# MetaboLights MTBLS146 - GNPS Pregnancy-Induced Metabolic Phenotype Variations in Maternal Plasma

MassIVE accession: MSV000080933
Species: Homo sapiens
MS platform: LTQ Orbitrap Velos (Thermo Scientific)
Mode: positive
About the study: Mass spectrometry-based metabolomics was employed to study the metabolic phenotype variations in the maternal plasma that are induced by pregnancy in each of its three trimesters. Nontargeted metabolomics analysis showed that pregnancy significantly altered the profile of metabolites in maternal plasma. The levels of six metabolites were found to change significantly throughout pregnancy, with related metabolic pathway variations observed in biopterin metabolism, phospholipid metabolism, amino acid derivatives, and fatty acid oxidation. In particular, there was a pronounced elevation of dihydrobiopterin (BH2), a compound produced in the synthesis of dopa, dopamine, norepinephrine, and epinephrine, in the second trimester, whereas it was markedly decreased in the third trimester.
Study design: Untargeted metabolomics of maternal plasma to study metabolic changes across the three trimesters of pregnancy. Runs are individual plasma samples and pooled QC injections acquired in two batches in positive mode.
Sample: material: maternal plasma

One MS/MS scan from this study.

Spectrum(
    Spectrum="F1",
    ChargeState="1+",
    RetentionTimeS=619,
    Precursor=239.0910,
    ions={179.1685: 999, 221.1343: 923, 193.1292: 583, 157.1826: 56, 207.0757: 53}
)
Ion formula probably C12H15O5+. A better scan would help confirm this. Some main peaks are unassigned, so the spectrum may be mixed.
